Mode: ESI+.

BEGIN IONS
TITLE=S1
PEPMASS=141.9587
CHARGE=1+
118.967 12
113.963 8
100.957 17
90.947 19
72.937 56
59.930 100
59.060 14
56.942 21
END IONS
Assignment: Reads as inorganic or metal-containing ion. (p = 0.80). Eluted at 8.7 min.

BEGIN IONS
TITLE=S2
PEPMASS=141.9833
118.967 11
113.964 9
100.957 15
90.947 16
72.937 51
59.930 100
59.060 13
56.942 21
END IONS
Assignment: Reads as inorganic or metal-containing ion. (p = 0.80). Eluted at 8.7 min.

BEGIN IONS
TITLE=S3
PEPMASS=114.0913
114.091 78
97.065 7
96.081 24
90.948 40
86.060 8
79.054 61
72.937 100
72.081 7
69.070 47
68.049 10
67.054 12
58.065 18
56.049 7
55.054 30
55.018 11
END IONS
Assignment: C6H12NO+; most likely C6H11NO as [M+H]+. No structure assigned. (p = 0.79). Eluted at 8.7 min.
Peak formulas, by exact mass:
  55.018 = C3H3O+ (loss of C3H9N)
  55.054 = C4H7+ (loss of C2H5NO)
  56.049 = C3H6N+ (loss of C3H6O)
  58.065 = C3H8N+ (loss of C3H4O)
  67.054 = C5H7+ (loss of CH5NO)
  68.049 = C4H6N+ (loss of C2H6O)
  69.070 = C5H9+ (loss of CH3NO)
  72.081 = C4H10N+ (loss of C2H2O)
  79.054 = C6H7+ (loss of H2O + NH3)
  86.060 = C4H8NO+ (loss of C2H4)
  96.081 = C6H10N+ (loss of H2O)
  97.065 = C6H9O+ (loss of NH3)
  114.091 = C6H12NO+ (precursor)
Ranked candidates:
  Caprolactam, OC1=NCCCCC1 as [M+H]+ 12%
  Aminocaproic acid, NCCCCCC(=O)O as [M+H-H2O]+ 4%
  Leucine, CC(C)CC(N)C(=O)O as [M+H-H2O]+ 4%
  3-iminohexan-2-one, CCCC(=N)C(C)=O as [M+H]+ 3%
  not listed 77%

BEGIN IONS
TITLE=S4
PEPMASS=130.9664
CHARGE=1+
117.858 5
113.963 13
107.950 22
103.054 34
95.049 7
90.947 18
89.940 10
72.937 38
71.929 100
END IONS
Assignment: Reads as inorganic or metal-containing ion. (p = 0.80). Eluted at 8.7 min.

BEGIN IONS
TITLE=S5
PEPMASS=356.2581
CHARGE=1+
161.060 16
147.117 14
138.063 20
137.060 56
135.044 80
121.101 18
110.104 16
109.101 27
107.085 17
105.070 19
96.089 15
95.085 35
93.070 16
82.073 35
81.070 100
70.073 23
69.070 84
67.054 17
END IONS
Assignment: C23H34NO2+; most likely C23H33NO2 as [M+H]+. No structure assigned. (p = 0.79). Eluted at 8.7 min.
Peak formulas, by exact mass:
  67.054 = C5H7+
  69.070 = C5H9+
  81.070 = C6H9+
  93.070 = C7H9+
  95.085 = C7H11+
  105.070 = C8H9+
  107.085 = C8H11+
  109.101 = C8H13+
  121.101 = C9H13+
  135.044 = C8H7O2+
  137.060 = C8H9O2+
  147.117 = C11H15+
  161.060 = C10H9O2+
Ranked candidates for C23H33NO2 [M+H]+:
  CC(C)=CCCC(C)=CCCC(C)=CC=NCCc1ccc(O)c(O)c1 (in silico) 18%
  not listed 82%

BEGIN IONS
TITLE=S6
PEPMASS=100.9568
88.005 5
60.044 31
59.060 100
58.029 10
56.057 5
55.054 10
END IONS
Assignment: No formula scored well. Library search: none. Eluted at 8.8 min.

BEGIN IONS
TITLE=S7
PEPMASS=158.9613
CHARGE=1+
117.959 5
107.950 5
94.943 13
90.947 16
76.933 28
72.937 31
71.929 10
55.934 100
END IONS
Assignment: Reads as inorganic or metal-containing ion. (p = 0.80). Eluted at 8.8 min.

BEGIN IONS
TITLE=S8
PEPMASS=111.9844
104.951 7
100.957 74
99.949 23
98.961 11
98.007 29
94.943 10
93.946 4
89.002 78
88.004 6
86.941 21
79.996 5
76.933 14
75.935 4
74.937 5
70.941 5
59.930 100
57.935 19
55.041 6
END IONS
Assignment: Reads as inorganic or metal-containing ion. (p = 0.80). Eluted at 8.8 min.

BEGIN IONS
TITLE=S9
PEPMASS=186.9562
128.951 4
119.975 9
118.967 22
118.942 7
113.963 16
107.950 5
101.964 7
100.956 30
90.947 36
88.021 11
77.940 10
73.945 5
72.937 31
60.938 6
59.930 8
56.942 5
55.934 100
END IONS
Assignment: Reads as inorganic or metal-containing ion. (p = 0.80). Eluted at 8.8 min.

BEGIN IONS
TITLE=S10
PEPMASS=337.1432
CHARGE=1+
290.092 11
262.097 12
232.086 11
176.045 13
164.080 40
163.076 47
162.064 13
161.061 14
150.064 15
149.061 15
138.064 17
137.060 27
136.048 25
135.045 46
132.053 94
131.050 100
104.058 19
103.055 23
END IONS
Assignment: Ion formula C21H21O4+; adduct and structure open. This scan alone may not settle the call. Eluted at 8.8 min.

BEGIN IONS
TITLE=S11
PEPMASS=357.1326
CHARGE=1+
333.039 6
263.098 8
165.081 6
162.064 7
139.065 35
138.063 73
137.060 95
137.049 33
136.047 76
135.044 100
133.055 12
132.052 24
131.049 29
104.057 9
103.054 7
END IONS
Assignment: C20H21O6+; most likely C20H20O6 as [M+H]+. No structure assigned. Some main peaks are unassigned, so the spectrum may be mixed. Eluted at 8.8 min.

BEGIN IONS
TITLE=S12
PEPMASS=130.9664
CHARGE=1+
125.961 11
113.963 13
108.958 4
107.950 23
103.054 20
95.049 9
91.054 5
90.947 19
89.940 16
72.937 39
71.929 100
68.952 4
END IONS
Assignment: Reads as inorganic or metal-containing ion. (p = 0.80). Eluted at 8.8 min.

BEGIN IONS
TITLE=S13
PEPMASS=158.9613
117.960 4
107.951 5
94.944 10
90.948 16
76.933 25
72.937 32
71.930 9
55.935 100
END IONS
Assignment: Reads as inorganic or metal-containing ion. (p = 0.80). Eluted at 8.8 min.

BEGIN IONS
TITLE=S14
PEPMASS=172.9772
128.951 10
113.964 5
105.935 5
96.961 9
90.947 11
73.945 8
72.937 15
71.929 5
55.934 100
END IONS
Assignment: Reads as inorganic or metal-containing ion. (p = 0.80). Eluted at 8.8 min.

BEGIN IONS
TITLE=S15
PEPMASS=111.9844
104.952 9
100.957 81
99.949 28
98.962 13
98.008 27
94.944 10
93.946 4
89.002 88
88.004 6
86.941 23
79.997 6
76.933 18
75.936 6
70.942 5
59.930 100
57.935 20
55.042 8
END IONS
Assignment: Reads as inorganic or metal-containing ion. (p = 0.80). Eluted at 8.9 min.

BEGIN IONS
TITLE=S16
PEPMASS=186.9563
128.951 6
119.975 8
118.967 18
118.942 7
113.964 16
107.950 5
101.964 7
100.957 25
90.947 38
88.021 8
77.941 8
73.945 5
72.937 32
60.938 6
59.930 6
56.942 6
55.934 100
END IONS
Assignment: Reads as inorganic or metal-containing ion. (p = 0.80). Eluted at 8.9 min.

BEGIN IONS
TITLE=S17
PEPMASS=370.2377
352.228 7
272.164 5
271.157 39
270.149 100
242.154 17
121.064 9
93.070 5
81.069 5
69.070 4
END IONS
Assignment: Best ion formula, uncertain: C23H32NO3+. (p = 0.87). Eluted at 8.9 min.
Peak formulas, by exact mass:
  69.070 = C5H9+
  81.069 = C6H9+
  93.070 = C7H9+
  121.064 = C8H9O+
  242.154 = C16H20NO+
  270.149 = C17H20NO2+

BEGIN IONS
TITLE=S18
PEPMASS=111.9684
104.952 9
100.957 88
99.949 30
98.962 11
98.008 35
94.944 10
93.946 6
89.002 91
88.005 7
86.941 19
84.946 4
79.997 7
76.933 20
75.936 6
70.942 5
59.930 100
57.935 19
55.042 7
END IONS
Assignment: Reads as inorganic or metal-containing ion. (p = 0.80). Eluted at 8.9 min.

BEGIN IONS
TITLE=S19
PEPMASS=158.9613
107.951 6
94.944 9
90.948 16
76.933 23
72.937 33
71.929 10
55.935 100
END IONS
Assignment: Reads as inorganic or metal-containing ion. (p = 0.80). Eluted at 8.9 min.

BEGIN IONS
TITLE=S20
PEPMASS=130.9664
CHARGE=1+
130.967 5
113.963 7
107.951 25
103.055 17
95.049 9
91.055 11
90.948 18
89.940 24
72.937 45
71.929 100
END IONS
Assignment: Reads as inorganic or metal-containing ion. (p = 0.80). Eluted at 8.9 min.

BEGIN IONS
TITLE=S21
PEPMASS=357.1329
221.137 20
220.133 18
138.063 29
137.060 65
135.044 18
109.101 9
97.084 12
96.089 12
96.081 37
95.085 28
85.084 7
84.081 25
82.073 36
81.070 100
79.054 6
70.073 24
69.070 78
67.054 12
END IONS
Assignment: Low-mass fragments fit 137.060 C8H9O2+, 109.101 C8H13+, 96.081 C6H10N+, 95.085 C7H11+, 84.081 C5H10N+, 81.070 C6H9+, 79.054 C6H7+, 69.070 C5H9+, 67.054 C5H7+. Formula candidates: C12H25N2O8S+ 0.09. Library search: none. Eluted at 8.9 min.

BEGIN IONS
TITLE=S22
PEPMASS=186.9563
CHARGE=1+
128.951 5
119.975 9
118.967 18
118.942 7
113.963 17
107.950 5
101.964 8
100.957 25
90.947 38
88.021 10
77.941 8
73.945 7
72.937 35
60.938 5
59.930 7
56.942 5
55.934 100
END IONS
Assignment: Reads as inorganic or metal-containing ion. (p = 0.80). Eluted at 8.9 min.

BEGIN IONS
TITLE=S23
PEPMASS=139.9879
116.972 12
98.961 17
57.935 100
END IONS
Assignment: Reads as inorganic or metal-containing ion. (p = 0.80). Eluted at 8.9 min.

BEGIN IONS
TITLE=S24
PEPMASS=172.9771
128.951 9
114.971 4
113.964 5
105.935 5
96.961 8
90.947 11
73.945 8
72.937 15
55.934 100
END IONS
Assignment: Reads as inorganic or metal-containing ion. (p = 0.80). Eluted at 8.9 min.

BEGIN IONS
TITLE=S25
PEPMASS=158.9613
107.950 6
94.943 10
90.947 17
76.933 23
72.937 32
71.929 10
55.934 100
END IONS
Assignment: Reads as inorganic or metal-containing ion. (p = 0.80). Eluted at 8.9 min.

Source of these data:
Organism: Piper
Instrument: Orbitrap ID-X
Preparation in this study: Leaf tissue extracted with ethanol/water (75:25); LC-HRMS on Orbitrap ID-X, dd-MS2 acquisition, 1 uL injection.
This injection: extract: ethanol/water 75:25; method: LC-HRMS Orbitrap ID-X, dd-MS2, 1 uL injection; material: leaf
Title: Piper Plants LC-HRMS Screening
